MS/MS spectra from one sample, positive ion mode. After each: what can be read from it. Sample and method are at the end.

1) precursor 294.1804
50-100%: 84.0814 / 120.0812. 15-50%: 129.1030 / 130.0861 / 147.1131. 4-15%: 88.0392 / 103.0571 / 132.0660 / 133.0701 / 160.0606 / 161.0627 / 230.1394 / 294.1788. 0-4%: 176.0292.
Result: [M+H]+ of C15H23N3O3; a weak lead is phenylalanyllysine, NCCCCC(NC(=O)C(N)Cc1ccccc1)C(=O)O or something close to it.
Chance of each structure for C15H23N3O3 [M+H]+: phenylalanyllysine, NCCCCC(NC(=O)C(N)Cc1ccccc1)C(=O)O 70% | none of these 30%
Assigned peaks: 294.1788 precursor | 147.1131 C6H15N2O2+ | 132.0660 C5H10NO3+ | 130.0861 C6H12NO2+ | 129.1030 C6H13N2O+ | 120.0812 C8H10N+ | 88.0392 C3H6NO2+ | 84.0814 C5H10N+

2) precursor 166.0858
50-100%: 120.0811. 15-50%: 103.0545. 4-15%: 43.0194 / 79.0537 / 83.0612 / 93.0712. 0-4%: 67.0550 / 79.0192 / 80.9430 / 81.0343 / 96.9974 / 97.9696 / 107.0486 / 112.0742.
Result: Tentatively Phenylalanine, NC(Cc1ccccc1)C(=O)O (C9H11NO2, [M+H]+). The call may need more than this one scan.
Chance of each structure for C9H11NO2 [M+H]+: Phenylalanine, NC(Cc1ccccc1)C(=O)O 66% | none of these 34%
Assigned peaks: 120.0811 C8H10N+ (CH2O2 lost) | 103.0545 C8H7+ (CH5NO2 lost) | 79.0537 C6H7+ (C3H5NO2 lost)

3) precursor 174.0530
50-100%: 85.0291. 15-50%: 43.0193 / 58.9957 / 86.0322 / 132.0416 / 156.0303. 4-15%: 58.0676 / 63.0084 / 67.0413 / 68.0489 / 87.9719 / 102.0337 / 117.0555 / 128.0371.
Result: Neutral losses: C2H2O to 132.0416. Low-mass fragments fit 102.0337 C7H4N+, 68.0489 C4H6N+.

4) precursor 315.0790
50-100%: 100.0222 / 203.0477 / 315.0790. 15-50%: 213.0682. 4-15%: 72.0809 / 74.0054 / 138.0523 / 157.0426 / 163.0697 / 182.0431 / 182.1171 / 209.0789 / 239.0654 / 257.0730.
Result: Tentative composition C10H16N2NaO8+. The call may need more than this one scan.

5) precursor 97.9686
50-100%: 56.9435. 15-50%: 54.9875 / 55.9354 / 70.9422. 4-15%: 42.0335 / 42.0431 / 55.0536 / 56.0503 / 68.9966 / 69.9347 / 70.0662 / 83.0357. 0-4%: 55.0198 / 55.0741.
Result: Reads as inorganic or metal-containing ion.

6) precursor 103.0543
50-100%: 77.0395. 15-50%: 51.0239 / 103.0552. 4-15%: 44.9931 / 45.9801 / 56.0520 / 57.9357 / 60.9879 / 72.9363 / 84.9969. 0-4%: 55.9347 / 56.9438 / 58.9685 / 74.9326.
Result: Tentative composition C8H7+. The call may need more than this one scan.

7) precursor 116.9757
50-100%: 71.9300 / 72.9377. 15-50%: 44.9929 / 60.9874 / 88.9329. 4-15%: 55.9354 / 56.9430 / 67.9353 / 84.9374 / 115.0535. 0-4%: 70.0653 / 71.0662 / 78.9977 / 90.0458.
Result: Reads as inorganic or metal-containing ion.

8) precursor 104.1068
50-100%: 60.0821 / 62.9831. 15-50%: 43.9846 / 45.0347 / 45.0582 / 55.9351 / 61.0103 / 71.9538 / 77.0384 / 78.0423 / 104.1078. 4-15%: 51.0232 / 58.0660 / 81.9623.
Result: Tentative composition C5H14NO+. The call may need more than this one scan.

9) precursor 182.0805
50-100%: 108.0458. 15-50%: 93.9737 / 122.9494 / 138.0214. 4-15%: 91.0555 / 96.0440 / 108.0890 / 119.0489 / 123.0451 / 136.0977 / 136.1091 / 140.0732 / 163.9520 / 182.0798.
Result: Tentative composition C9H12NO3+. The call may need more than this one scan.

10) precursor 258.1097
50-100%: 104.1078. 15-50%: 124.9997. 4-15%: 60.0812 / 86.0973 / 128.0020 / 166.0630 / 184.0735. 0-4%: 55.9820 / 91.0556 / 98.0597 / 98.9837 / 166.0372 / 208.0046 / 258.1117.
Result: Tentative composition C8H21NO6P+. The call may need more than this one scan.

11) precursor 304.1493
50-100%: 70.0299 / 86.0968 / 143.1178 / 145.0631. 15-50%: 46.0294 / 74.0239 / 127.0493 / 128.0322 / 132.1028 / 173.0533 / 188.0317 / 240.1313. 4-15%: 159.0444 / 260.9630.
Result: Tentative composition C12H22N3O6+.
Chance of each structure for C12H21N3O6 [M+H]+: Asp-Gly-Ile, CCC(C)C(NC(=O)CNC(=O)C(N)CC(=O)O)C(=O)O 17% | Asp-Gly-Leu, CC(C)CC(NC(=O)CNC(=O)C(N)CC(=O)O)C(=O)O 11% | Gly-Asp-Ile, CCC(C)C(NC(=O)C(CC(=O)O)NC(=O)CN)C(=O)O 4% | Leu-Gly-Asp, CC(C)CC(N)C(=O)NCC(=O)NC(CC(=O)O)C(=O)O 4% | Gly-Asp-Leu, CC(C)CC(NC(=O)C(CC(=O)O)NC(=O)CN)C(=O)O 4% | none of these 60%
Assigned peaks: 188.0317 C7H8O6+• | 159.0444 C10H7O2+ | 145.0631 C8H7N3+• | 143.1178 C7H15N2O+ | 127.0493 C5H7N2O2+ | 86.0968 C5H12N+ | 74.0239 C2H4NO2+ | 46.0294 CH4NO+

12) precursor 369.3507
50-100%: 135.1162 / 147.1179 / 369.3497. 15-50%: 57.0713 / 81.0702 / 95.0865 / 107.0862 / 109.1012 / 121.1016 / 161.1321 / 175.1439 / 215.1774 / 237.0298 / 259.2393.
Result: Composition C27H45+; not identified further.

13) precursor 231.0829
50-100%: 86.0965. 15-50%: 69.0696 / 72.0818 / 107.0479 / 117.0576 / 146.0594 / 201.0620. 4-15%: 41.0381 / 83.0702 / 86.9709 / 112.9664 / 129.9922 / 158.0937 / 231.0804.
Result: Low-mass fragments fit 69.0696 C5H9+, 41.0381 C3H5+.

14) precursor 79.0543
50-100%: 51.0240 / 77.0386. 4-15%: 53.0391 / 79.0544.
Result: Tentative composition C6H7+.

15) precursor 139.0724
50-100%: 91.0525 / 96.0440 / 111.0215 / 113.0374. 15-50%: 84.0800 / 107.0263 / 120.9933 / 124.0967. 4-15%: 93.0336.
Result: Low-mass fragments fit 96.0440 C5H6NO+, 93.0336 C6H5O+.

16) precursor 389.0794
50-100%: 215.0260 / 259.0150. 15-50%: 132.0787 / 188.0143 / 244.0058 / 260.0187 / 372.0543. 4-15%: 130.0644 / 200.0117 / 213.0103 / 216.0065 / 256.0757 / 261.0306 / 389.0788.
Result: Reads as iron adduct ion (FeC17H21N2O5+).

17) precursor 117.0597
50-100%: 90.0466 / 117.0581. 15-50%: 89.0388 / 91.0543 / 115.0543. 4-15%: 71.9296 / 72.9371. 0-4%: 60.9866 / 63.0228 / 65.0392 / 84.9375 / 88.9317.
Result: Not annotated.

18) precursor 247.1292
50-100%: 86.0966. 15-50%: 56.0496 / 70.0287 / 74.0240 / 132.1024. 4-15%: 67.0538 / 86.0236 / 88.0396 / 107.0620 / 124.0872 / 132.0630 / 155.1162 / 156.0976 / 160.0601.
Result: Tentative composition C10H19N2O5+.
Chance of each structure for C10H18N2O5 [M+H]+: Asp-Ile, CCC(C)C(NC(=O)C(N)CC(=O)O)C(=O)O 14% | beta-Aspartylleucine, CC(C)CC(NC(=O)CC(N)C(=O)O)C(=O)O 7% | beta-Asp-Ile, CCC(C)C(NC(=O)CC(N)C(=O)O)C(=O)O 5% | Leu-Asp, CC(C)CC(N)C(=O)NC(CC(=O)O)C(=O)O 4% | none of these 70%
Assigned peaks: 160.0601 C6H10NO4+ (C4H9NO lost) | 132.1024 C6H14NO2+ | 88.0396 C3H6NO2+ | 86.0966 C5H12N+ | 86.0236 C3H4NO2+ | 74.0240 C2H4NO2+ | 70.0287 C3H4NO+ | 67.0538 C5H7+ | 56.0496 C3H6N+

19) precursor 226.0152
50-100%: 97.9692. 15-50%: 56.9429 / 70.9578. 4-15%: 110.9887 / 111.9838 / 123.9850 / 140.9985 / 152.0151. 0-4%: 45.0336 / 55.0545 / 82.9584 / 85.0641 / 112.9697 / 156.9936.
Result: Reads as inorganic or metal-containing ion.

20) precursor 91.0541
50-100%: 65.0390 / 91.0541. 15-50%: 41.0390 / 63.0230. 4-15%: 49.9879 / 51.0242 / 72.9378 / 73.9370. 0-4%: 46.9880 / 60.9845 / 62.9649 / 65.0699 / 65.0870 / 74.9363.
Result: Tentative composition C7H7+. The call may need more than this one scan.
Assigned peaks: 91.0541 precursor | 65.0390 C5H5+ (C2H2 lost) | 63.0230 C5H3+ (C2H4 lost) | 41.0390 C3H5+ (C4H2 lost)

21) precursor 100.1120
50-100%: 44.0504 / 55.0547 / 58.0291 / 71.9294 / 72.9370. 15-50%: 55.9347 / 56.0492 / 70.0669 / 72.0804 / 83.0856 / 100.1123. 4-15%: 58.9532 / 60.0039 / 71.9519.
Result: Ion C6H14N+, likely [M+H]+ of C6H13N; structure open.

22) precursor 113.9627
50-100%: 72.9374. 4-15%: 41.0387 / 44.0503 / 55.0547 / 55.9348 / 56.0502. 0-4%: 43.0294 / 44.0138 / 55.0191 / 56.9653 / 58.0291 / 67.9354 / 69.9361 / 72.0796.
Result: Reads as inorganic or metal-containing ion.

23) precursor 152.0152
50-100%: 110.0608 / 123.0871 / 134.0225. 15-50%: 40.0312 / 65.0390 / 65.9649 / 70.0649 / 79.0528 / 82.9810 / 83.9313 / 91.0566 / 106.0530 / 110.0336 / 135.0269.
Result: Low-mass fragments fit 65.0390 C5H5+.

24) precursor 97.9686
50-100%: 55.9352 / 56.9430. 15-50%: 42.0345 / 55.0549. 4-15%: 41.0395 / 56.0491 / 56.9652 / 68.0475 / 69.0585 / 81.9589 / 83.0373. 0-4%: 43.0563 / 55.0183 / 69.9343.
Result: Reads as inorganic or metal-containing ion.

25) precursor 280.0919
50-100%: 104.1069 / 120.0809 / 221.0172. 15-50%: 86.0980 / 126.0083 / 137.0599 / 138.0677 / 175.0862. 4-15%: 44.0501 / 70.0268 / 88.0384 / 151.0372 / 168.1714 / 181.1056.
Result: Likely Glycero-3-phosphocholine, C[N+](C)(C)CCOP(=O)([O-])OCC(O)CO (C8H20NO6P, [M+Na]+).
Chance of each structure for C8H20NO6P [M+Na]+: Glycero-3-phosphocholine, C[N+](C)(C)CCOP(=O)([O-])OCC(O)CO 78% | beta-glycerylphosphocholine, C[N+](C)(C)CCOP(=O)([O-])OC(CO)CO 8% | none of these 14%
Assigned peaks: 221.0172 C5H11NaO6P+ (C3H9N lost) | 137.0599 C8H9O2+ | 120.0809 C8H10N+ | 104.1069 C5H14NO+ choline | 88.0384 C3H6NO2+ | 70.0268 CH5NNaO+ | 44.0501 C2H6N+

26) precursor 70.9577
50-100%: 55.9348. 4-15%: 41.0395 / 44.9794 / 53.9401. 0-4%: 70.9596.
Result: Reads as inorganic or metal-containing ion.

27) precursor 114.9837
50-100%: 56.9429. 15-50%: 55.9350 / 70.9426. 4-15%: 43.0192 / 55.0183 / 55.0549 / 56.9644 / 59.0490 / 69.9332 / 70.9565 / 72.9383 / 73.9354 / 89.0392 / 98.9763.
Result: Reads as inorganic or metal-containing ion.

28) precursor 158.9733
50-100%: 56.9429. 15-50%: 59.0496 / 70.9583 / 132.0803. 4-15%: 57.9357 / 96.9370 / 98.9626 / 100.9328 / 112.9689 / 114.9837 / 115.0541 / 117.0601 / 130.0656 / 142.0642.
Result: Reads as inorganic or metal-containing ion.

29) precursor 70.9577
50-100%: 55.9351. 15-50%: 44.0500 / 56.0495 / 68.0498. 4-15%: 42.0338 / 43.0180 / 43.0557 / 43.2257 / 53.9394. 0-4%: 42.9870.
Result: Reads as inorganic or metal-containing ion.

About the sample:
Source: Homo sapiens
Instrument: 6545 Q-TOF LC/MS
Study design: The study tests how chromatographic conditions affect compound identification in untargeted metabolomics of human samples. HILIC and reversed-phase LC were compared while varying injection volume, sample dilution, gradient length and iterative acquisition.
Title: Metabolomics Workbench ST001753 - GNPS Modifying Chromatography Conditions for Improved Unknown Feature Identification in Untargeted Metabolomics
